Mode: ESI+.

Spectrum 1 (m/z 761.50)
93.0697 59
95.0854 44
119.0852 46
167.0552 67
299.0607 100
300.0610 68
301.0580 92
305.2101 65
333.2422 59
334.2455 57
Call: Small ions: 119.0852 C9H11+, 95.0854 C7H11+, 93.0697 C7H9+. Retention time: 11.4 min.

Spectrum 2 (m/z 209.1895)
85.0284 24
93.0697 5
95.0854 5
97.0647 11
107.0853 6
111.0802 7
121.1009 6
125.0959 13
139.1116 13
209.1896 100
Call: Small ions: 139.1116 C9H15O+, 125.0959 C8H13O+, 97.0647 C6H9O+. Retention time: 10.6 min.

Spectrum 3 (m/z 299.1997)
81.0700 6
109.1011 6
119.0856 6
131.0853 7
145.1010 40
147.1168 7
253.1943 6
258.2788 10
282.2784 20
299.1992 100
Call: Small ions: 147.1168 C11H15+, 131.0853 C10H11+, 119.0856 C9H11+. Retention time: 10.2 min.

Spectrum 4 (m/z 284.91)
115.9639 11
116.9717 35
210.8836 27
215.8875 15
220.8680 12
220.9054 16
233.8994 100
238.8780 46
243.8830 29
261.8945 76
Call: Likely inorganic or metal-containing ion. Retention time: 13.1 min.

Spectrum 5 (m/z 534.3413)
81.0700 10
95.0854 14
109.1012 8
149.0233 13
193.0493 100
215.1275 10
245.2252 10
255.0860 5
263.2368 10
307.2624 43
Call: Small ions: 109.1012 C8H13+, 95.0854 C7H11+, 81.0700 C6H9+. Retention time: 11.6 min.

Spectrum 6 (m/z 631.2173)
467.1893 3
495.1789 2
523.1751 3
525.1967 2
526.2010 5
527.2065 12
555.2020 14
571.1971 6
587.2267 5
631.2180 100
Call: Not annotated. Retention time: 11.3 min.

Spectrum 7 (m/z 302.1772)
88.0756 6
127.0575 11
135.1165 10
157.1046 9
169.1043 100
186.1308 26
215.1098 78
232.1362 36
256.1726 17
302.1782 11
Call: Small ions: 135.1165 C10H15+, 88.0756 C4H10NO+. Retention time: 9.6 min.

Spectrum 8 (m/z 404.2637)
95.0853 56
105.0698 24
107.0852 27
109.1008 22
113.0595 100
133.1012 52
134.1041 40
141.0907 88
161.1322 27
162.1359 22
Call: Small ions: 141.0907 C8H13O2+, 113.0595 C6H9O2+, 95.0853 C7H11+. Retention time: 10.5 min.

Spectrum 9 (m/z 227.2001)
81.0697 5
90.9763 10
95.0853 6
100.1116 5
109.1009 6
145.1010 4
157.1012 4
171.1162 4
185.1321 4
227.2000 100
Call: Small ions: 109.1009 C8H13+, 95.0853 C7H11+, 81.0697 C6H9+. Retention time: 10.6 min.
